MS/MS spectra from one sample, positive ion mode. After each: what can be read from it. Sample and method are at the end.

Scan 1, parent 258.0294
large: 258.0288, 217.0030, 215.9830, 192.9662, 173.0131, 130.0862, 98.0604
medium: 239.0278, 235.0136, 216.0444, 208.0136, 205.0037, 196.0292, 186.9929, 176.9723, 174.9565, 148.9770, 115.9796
Likely iron adduct ion: FeC8H14N2O4+. Estimated probability 0.82. RT 26.8 min.

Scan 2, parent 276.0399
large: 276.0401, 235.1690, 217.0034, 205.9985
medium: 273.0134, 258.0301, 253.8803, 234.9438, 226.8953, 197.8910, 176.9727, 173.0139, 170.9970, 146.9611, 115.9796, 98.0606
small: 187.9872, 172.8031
Likely iron adduct ion: FeC8H16N2O5+. Estimated probability 0.64. RT 26.8 min.

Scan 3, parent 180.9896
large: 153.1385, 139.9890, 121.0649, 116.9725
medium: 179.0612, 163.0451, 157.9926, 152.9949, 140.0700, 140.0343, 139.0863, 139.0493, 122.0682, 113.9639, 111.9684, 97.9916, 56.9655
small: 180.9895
Neutral losses: CH2O2 + H2O to 116.9725. No confident formula. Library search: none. RT 26.8 min.

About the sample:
The study covers: Maribacter ulvicola strain DSM 15366, Algoriphagus sp. PR1, Zobellia uliginosa, Labrenzia sp. 011
Study design: Marine bacteria were cultured in marine broth and extracted by solid-phase extraction with stepwise methanol elution (20, 50, 100%). The data are for metabolite profiling of the extracts, with no defined comparison.
Sample metadata: extract: SPE with methanol steps (20, 50, 100%); medium: marine broth
Study: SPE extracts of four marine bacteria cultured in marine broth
